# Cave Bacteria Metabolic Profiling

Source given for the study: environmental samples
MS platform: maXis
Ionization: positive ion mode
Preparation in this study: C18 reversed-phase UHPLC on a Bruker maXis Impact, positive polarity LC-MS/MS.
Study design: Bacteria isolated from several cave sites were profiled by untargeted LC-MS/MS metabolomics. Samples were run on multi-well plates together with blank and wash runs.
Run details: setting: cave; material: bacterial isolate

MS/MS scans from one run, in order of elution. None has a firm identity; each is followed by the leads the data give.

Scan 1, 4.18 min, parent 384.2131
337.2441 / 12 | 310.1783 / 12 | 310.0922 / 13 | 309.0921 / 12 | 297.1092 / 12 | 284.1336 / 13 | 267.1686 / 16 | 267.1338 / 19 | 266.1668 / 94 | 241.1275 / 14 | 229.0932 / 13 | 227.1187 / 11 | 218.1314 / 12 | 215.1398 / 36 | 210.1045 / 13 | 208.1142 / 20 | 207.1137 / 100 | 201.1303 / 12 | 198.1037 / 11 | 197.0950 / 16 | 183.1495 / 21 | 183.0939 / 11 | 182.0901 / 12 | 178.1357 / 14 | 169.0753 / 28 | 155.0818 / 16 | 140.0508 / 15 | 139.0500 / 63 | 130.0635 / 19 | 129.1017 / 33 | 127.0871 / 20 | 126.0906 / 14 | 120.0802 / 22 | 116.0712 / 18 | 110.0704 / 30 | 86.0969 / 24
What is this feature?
Formula candidates: C18H30N3O6+ 0.16. Fragments with one fitting formula: 116.0712 C5H10NO2+, 86.0969 C5H12N+.

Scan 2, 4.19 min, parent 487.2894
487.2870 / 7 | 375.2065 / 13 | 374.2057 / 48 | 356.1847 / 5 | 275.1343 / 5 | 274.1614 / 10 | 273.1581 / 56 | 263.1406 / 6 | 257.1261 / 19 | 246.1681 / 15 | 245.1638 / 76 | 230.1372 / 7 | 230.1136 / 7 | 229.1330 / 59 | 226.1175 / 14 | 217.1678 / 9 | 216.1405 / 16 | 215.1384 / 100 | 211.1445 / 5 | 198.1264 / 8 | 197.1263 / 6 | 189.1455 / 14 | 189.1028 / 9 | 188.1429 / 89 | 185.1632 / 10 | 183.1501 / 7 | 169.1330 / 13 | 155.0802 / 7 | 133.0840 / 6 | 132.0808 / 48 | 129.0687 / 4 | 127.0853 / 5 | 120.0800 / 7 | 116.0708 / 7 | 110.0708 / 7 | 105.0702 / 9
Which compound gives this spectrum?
C26H39N4O5+; most likely C26H38N4O5 as [M+H]+. No structure assigned. Estimated probability 0.76.
Assigned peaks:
- 105.0702: C8H9+
- 110.0708: C5H8N3+
- 116.0708: C5H10NO2+
- 120.0800: C8H10N+
- 127.0853: C6H11N2O+
- 129.0687: C10H9+
- 132.0808: C9H10N+
- 155.0802: C7H11N2O2+
- 169.1330: C9H17N2O+
- 183.1501: C10H19N2O+
- 185.1632: C10H21N2O+
- 188.1429: C13H18N+
- 189.1028: C11H13N2O+
- 198.1264: C14H16N+
- 211.1445: C11H19N2O2+
- 215.1384: C10H19N2O3+
- 226.1175: C10H16N3O3+
- 229.1330: C14H17N2O+
- 230.1136: C9H16N3O4+
- 275.1343: C10H19N4O5+
- 356.1847: C21H26NO4+
- 374.2057: C20H28N3O4+
- 487.2870: C26H39N4O5+ precursor

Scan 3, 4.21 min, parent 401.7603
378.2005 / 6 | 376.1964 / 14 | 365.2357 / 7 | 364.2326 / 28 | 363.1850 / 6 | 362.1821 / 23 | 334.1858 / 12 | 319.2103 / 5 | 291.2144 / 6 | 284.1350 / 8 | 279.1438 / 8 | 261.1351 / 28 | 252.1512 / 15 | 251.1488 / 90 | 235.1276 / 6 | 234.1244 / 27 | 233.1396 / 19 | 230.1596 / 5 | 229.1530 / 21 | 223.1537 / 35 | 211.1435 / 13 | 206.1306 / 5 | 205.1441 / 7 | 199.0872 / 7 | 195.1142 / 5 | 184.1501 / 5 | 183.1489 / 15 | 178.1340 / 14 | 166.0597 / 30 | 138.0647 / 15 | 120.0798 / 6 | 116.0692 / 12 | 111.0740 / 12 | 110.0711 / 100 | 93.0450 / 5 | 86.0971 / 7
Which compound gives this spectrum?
Fragments with one fitting formula: 116.0692 C5H10NO2+, 86.0971 C5H12N+.

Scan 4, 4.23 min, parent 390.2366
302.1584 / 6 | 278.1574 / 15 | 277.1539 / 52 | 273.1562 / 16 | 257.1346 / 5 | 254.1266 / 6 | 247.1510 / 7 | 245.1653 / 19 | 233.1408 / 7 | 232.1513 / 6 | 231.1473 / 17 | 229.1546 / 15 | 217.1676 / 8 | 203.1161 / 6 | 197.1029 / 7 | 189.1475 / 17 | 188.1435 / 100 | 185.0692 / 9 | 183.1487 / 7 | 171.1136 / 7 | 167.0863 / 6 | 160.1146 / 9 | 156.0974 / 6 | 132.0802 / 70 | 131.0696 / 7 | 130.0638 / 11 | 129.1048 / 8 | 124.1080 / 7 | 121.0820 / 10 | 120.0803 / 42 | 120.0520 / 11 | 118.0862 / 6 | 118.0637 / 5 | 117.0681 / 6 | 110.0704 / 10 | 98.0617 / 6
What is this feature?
Best ion formula, uncertain: C21H32N3O4+. Estimated probability 0.78.
Assigned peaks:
- 98.0617: C5H8NO+
- 110.0704: C5H8N3+
- 117.0681: C9H9+
- 118.0637: C8H8N+
- 118.0862: C5H12NO2+
- 120.0803: C8H10N+
- 130.0638: C9H8N+
- 131.0696: C6H11O3+
- 132.0802: C9H10N+
- 167.0863: C13H11+
- 171.1136: C8H15N2O2+
- 183.1487: C10H19N2O+
- 188.1435: C13H18N+
- 229.1546: C11H21N2O3+
- 245.1653: C15H21N2O+
- 247.1510: C19H19+
- 257.1346: C20H17+
- 277.1539: C15H21N2O3+

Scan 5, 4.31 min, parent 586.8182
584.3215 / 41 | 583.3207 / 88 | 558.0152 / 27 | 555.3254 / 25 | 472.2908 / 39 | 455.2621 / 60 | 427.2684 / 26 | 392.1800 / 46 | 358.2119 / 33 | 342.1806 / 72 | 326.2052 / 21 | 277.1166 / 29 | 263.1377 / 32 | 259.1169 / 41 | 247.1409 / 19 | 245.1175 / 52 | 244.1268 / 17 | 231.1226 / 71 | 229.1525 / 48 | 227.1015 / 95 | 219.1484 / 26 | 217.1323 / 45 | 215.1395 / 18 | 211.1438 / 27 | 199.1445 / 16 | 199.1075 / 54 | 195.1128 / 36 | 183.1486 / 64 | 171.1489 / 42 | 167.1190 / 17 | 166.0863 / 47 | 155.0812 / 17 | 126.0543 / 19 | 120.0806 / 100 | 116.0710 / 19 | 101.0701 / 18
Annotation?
Fragments with one fitting formula: 116.0710 C5H10NO2+, 101.0701 C4H9N2O+.

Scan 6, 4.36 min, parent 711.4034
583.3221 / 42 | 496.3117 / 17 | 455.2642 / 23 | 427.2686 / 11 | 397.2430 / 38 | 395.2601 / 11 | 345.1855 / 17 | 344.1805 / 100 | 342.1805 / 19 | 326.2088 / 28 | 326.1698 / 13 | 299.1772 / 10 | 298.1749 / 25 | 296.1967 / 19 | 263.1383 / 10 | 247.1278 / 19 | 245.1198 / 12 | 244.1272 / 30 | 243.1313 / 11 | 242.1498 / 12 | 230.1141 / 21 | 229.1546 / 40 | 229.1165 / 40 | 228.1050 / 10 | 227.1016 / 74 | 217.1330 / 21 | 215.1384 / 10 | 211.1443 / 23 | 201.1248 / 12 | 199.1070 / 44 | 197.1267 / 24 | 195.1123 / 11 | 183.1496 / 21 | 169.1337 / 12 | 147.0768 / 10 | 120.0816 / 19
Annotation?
Unknown.

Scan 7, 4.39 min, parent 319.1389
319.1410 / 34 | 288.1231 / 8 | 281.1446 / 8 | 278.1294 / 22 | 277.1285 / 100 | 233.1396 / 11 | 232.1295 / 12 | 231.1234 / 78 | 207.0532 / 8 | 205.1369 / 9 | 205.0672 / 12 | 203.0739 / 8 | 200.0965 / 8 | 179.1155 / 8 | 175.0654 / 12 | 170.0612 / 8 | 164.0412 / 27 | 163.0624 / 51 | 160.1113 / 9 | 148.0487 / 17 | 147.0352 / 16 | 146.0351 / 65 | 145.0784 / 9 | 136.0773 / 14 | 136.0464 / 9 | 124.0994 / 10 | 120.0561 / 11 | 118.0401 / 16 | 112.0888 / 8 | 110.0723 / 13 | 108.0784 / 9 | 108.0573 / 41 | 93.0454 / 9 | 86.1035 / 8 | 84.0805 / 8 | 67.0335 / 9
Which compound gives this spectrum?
Best ion formula, uncertain: C15H19N4O4+. A better scan would help confirm this. Estimated probability 0.85.
Assigned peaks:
- 84.0805: C5H10N+
- 93.0454: C5H5N2+
- 110.0723: C5H8N3+
- 118.0401: C6H4N3+
- 120.0561: C6H6N3+
- 136.0773: C8H10NO+
- 146.0351: C7H4N3O+
- 160.1113: C11H14N+
- 163.0624: C7H7N4O+
- 170.0612: C11H8NO+
- 231.1234: C12H15N4O+
- 233.1396: C12H17N4O+
- 277.1285: C13H17N4O3+
- 319.1410: C15H19N4O4+ precursor

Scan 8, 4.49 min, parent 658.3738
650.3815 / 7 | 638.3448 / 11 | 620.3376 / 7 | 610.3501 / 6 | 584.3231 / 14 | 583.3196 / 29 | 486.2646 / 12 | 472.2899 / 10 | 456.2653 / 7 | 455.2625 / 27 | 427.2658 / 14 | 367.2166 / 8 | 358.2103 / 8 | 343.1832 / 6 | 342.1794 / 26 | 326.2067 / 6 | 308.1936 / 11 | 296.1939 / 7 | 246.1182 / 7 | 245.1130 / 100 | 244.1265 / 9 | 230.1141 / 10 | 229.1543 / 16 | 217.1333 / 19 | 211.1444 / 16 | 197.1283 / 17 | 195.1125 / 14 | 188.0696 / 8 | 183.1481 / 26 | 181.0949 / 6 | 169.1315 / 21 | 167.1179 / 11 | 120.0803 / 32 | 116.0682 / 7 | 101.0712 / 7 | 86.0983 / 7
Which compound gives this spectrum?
Fragments with one fitting formula: 101.0712 C4H9N2O+, 86.0983 C5H12N+.

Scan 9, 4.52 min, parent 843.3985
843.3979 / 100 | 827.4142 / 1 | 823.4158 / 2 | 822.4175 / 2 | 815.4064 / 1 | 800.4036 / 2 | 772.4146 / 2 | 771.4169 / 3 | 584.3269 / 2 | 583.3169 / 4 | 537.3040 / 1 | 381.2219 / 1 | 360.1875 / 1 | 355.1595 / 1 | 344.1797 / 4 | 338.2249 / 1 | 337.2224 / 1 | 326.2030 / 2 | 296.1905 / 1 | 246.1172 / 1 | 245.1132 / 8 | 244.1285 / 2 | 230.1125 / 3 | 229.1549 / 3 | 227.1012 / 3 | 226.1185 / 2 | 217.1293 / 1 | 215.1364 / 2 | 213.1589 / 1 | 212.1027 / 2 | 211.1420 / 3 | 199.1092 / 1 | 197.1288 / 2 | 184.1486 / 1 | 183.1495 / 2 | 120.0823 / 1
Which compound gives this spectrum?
C41H56N8NaO10+; most likely C41H56N8O10 as [M+Na]+. No structure assigned. This ion alone may not settle the call. Estimated probability 0.72.
Assigned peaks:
- 120.0823: C8H10N+
- 183.1495: C10H19N2O+
- 800.4036: C40H55N7NaO9+
- 815.4064: C40H56N8NaO9+
- 843.3979: C41H56N8NaO10+ precursor

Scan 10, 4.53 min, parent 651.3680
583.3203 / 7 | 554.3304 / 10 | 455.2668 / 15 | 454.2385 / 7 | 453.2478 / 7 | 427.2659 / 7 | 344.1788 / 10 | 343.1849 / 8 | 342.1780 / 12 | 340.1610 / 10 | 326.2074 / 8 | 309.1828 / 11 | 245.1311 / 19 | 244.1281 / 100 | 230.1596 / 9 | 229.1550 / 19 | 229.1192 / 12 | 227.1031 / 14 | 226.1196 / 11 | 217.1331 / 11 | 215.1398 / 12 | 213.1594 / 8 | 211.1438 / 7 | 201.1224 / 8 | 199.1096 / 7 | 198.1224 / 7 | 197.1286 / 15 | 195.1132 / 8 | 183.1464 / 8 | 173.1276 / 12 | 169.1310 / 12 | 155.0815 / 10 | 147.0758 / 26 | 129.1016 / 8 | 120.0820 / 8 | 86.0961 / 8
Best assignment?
C31H51N6O9+; most likely C31H50N6O9 as [M+H]+. No structure assigned. A better scan would help confirm this. Estimated probability 0.86.
Assigned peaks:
- 86.0961: C5H12N+
- 120.0820: C8H10N+
- 129.1016: C6H13N2O+
- 147.0758: C5H11N2O3+
- 155.0815: C7H11N2O2+
- 173.1276: C8H17N2O2+
- 195.1132: C10H15N2O2+
- 197.1286: C10H17N2O2+
- 201.1224: C9H17N2O3+
- 211.1438: C11H19N2O2+
- 213.1594: C11H21N2O2+
- 215.1398: C10H19N2O3+
- 217.1331: C13H17N2O+
- 226.1196: C10H16N3O3+
- 229.1550: C11H21N2O3+
- 583.3203: C30H43N6O6+

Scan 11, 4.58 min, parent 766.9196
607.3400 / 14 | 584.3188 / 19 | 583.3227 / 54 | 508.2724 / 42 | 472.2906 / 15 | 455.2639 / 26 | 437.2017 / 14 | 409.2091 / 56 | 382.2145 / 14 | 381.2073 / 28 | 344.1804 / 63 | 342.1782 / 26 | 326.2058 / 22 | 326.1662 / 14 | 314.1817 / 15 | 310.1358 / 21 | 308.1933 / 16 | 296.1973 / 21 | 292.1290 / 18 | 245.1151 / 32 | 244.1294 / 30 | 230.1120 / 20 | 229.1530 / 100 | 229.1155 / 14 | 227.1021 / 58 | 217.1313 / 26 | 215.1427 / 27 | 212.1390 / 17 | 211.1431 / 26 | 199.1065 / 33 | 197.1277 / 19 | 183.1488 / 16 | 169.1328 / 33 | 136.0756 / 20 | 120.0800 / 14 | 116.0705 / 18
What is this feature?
Fragments with one fitting formula: 116.0705 C5H10NO2+.

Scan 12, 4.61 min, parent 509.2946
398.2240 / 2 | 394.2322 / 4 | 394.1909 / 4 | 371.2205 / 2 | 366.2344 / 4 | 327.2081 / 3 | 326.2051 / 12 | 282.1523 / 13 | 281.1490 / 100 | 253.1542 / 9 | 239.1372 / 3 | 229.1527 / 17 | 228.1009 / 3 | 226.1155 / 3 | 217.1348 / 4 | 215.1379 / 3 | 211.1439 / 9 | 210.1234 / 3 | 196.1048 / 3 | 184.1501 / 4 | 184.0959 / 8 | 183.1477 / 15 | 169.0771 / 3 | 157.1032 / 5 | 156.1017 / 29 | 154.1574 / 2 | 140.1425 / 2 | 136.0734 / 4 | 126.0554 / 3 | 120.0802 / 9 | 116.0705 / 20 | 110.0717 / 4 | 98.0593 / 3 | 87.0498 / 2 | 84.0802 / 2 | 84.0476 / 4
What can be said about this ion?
C25H41N4O7+; most likely C25H40N4O7 as [M+H]+. No structure assigned. Estimated probability 0.90.
Assigned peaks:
- 116.0705: C5H10NO2+
- 120.0802: C8H10N+
- 156.1017: C8H14NO2+
- 183.1477: C10H19N2O+
- 184.0959: C9H14NO3+
- 211.1439: C11H19N2O2+
- 217.1348: C13H17N2O+
- 229.1527: C11H21N2O3+
- 253.1542: C13H21N2O3+

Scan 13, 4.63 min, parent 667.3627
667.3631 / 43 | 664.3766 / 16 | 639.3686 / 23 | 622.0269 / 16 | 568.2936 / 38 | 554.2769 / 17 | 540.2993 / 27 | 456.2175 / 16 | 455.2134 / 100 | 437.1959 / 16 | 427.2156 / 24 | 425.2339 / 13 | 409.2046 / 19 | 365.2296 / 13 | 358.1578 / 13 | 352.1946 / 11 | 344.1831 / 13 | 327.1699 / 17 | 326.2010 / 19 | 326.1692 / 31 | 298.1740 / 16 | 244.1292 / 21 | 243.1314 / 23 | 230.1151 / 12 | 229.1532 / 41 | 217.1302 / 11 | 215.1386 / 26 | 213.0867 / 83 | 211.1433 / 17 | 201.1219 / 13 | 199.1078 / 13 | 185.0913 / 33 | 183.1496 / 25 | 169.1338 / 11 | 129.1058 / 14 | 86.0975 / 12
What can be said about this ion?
Best ion formula, uncertain: C34H48N7O7+. The selected precursor is its M+1 isotope peak. Estimated probability 0.77.

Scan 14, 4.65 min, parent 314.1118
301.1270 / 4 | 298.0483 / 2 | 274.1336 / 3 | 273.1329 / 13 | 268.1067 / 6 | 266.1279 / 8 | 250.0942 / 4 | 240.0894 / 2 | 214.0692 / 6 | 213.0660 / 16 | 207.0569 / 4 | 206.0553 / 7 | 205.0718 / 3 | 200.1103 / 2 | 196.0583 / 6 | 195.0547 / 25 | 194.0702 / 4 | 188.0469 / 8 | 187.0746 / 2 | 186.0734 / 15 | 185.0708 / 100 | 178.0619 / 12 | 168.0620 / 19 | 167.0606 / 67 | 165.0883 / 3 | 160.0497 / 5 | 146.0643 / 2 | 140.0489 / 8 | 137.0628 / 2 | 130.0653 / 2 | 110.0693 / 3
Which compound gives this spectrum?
[M+H]+ of C16H15N3O4; best candidate, uncertain: CC(O)C(NC(=O)c1cc2c(cn1)[nH]c1ccccc12)C(=O)O. Estimated probability 0.63.
Assigned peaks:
- 140.0489: C10H6N+
- 160.0497: C8H6N3O+
- 167.0606: C11H7N2+
- 178.0619: C8H8N3O2+
- 185.0708: C11H9N2O+
- 195.0547: C12H7N2O+
- 206.0553: C9H8N3O3+
- 213.0660: C12H9N2O2+
- 268.1067: C15H14N3O2+
Possible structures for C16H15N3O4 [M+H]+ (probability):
- CC(O)C(NC(=O)c1cc2c(cn1)[nH]c1ccccc12)C(=O)O 63%
- not listed 37%

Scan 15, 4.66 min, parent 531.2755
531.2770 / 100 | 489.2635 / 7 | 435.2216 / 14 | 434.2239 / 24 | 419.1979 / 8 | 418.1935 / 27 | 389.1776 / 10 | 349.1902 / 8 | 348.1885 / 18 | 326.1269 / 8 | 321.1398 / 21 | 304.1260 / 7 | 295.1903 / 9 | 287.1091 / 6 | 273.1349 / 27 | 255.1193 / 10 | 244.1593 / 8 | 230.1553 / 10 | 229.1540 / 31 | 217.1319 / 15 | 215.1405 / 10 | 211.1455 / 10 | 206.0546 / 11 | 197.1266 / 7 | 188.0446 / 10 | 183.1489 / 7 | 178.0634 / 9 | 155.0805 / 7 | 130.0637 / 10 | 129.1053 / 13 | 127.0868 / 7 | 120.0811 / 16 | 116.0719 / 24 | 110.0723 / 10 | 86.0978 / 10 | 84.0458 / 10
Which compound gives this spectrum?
C25H40N4NaO7+; most likely C25H40N4O7 as [M+Na]+. No structure assigned. A better scan would help confirm this. Estimated probability 0.82.
Assigned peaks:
- 84.0458: C4H6NO+
- 86.0978: C5H12N+
- 110.0723: C5H8N3+
- 116.0719: C5H10NO2+
- 120.0811: C8H10N+
- 127.0868: C6H11N2O+
- 326.1269: C15H20NO7+
- 489.2635: C23H38N4NaO6+
- 531.2770: C25H40N4NaO7+ precursor

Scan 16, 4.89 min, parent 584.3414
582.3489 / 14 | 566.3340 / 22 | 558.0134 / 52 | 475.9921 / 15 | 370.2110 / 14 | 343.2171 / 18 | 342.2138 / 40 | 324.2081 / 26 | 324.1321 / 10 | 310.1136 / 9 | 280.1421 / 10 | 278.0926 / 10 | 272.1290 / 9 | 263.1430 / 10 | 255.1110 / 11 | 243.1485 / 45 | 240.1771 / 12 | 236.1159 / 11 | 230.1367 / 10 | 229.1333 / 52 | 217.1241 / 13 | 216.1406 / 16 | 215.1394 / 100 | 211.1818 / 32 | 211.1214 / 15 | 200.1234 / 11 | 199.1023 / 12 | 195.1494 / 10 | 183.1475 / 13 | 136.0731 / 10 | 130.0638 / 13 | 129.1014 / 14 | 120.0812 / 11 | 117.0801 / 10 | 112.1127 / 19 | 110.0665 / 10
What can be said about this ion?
Precursor loses H2O to 566.3340. Fragments with one fitting formula: 112.1127 C7H14N+.
